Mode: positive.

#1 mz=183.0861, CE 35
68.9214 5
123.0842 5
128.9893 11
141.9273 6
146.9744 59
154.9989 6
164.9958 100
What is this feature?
Reads as siloxane background ion. This scan alone may not settle the call. RT = 87.9 min

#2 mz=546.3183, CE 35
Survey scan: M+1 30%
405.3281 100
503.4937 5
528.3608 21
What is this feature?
Candidate ion formulas, none certain: C27H49NO8P+ 0.49. RT = 87.9 min

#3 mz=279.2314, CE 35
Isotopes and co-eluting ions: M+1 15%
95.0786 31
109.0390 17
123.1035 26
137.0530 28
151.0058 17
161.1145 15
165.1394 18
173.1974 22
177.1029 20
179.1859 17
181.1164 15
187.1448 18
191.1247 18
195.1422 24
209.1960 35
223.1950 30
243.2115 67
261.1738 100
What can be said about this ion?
Tentative composition C18H31O2+. This scan alone may not settle the call. Some main peaks are unassigned, so the spectrum may be mixed. RT = 88.0 min

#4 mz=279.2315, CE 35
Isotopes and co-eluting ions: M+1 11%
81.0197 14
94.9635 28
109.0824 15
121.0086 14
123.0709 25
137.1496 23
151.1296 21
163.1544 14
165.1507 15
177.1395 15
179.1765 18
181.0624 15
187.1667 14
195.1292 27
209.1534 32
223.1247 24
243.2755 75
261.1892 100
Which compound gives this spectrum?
Tentative composition C18H31O2+. This scan alone may not settle the call. Some main peaks are unassigned, so the spectrum may be mixed. RT = 88.1 min

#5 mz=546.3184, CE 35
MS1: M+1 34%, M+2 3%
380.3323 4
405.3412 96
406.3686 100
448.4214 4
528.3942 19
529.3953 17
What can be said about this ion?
Candidate ion formulas, none certain: C30H48N3O2S2+ 0.17. RT = 88.1 min

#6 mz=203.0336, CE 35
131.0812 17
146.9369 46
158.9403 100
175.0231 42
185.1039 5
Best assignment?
Reads as inorganic or metal-containing ion. This scan alone may not settle the call. The spectrum may be mixed. RT = 88.3 min

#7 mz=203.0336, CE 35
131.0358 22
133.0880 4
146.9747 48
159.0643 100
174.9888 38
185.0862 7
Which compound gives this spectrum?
Reads as inorganic or metal-containing ion. This scan alone may not settle the call. RT = 88.3 min

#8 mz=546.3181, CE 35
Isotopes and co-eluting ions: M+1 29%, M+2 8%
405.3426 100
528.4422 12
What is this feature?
Candidate ion formulas, none certain: C30H48N3O2S2+ 0.22. RT = 88.3 min

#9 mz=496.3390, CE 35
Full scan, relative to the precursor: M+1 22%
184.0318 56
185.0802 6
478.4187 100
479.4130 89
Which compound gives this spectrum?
Tentative composition C24H51NO7P+. Some main peaks are unassigned, so the spectrum may be mixed. RT = 88.8 min

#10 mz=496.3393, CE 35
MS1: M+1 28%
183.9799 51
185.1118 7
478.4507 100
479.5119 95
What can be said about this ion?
Tentative composition C24H51NO7P+. Some main peaks are unassigned, so the spectrum may be mixed. RT = 88.8 min

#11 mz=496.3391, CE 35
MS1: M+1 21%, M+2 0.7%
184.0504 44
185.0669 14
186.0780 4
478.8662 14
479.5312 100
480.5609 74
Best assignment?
Tentative composition C24H51NO7P+. This scan alone may not settle the call. Some main peaks are unassigned, so the spectrum may be mixed. RT = 89.0 min

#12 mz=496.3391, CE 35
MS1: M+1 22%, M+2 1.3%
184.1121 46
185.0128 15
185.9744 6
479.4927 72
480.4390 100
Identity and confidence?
Tentative composition C24H51NO7P+. This scan alone may not settle the call. Some main peaks are unassigned, so the spectrum may be mixed. RT = 89.0 min

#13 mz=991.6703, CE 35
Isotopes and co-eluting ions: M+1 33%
478.4764 39
496.3872 100
510.4227 9
599.4208 6 C30H65O7P2+
973.7251 5
What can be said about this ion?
A weak lead: LPC 16:0, C24H50NO7P, [2M+H]+. This ion alone may not settle the call. RT = 89.1 min

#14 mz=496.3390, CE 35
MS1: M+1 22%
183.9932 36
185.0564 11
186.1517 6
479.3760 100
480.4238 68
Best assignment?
Tentative composition C24H51NO7P+. This scan alone may not settle the call. Some main peaks are unassigned, so the spectrum may be mixed. RT = 89.1 min

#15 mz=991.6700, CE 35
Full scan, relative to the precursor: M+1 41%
478.4762 40
496.4734 100 C31H62NO3+
510.5452 7
599.4138 9 C28H59N2O11+
Which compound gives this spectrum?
Tentative composition C48H101N2O14P2+. This ion alone may not settle the call. RT = 89.1 min

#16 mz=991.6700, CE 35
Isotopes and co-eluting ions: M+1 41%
478.3474 38 C35H44N+
479.4127 8
496.3839 100
497.5208 22
510.4232 6
599.2689 9 C21H49N2O13P2+
Which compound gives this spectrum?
Tentative composition C48H101N2O14P2+. This ion alone may not settle the call. RT = 89.1 min

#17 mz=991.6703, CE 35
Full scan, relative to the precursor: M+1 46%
478.3967 39
479.4114 7
496.3707 100
497.4189 19 C30H57O5+
510.4230 8
599.3375 8
Annotation?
Tentative composition C48H101N2O14P2+. This ion alone may not settle the call. RT = 89.1 min

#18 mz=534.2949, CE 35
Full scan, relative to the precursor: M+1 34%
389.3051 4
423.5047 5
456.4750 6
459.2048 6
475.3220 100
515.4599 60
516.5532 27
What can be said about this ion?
Tentative composition C24H50KNO7P+. This ion alone may not settle the call. Some main peaks are unassigned, so the spectrum may be mixed. RT = 89.1 min

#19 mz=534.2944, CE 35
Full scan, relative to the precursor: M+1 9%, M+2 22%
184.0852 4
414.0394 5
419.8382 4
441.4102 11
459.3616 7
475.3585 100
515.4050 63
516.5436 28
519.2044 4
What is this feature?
Tentative composition C24H50KNO7P+. This ion alone may not settle the call. Some main peaks are unassigned, so the spectrum may be mixed. RT = 89.2 min

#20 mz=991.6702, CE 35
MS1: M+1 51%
478.4726 37
479.4633 34
480.5591 4
496.3755 91 C25H55NO6P+
497.4205 100 C30H57O5+
498.5329 9
510.4759 6
511.6082 7
599.5150 7 C36H72O4P+
600.4957 10
933.7556 5
What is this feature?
Tentative composition C48H101N2O14P2+. This ion alone may not settle the call. RT = 89.2 min

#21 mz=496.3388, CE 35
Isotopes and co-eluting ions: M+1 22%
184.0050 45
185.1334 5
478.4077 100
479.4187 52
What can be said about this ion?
Tentative composition C24H51NO7P+. Some main peaks are unassigned, so the spectrum may be mixed. RT = 89.2 min

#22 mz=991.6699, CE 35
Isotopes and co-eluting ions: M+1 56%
478.3872 39
479.4075 36
480.3767 4
496.3994 93 C29H54NO5+
497.3881 100
498.4033 15
510.4974 6
511.4434 6
599.3056 7 C22H53N2O12P2+
600.3387 10
933.7788 4
Identity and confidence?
A weak lead: LPC 16:0, C24H50NO7P, [2M+H]+. This ion alone may not settle the call. RT = 89.2 min

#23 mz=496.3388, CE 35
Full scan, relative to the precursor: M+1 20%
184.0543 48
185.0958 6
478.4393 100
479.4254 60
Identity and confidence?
Tentative composition C24H51NO7P+. This scan alone may not settle the call. Some main peaks are unassigned, so the spectrum may be mixed. RT = 89.3 min

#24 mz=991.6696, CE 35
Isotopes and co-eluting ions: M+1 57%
478.4013 35 C26H57NO4P+
479.4272 39
496.4188 100
497.4175 100
498.4768 9
510.4305 8
511.4510 7
599.3596 6 C27H57N2O8P2+
600.3927 10
Best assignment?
A weak lead: LPC 16:0, C24H50NO7P, [2M+H]+. This ion alone may not settle the call. RT = 89.3 min

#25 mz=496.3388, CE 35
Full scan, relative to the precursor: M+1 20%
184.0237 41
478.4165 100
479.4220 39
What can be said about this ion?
Tentative composition C24H51NO7P+. This scan alone may not settle the call. Some main peaks are unassigned, so the spectrum may be mixed. RT = 89.3 min

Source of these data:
Listed for the study as a whole: Petroselinum crispum, blank sample
Mass spectrometer: LTQ-FT (Thermo Fisher Scientific)
This injection: treatment: cultivation shelf grown; organism: Petroselinum crispum; cultivar: Paramount; tissue: shoot
Project: LC-MS analysis of parsley
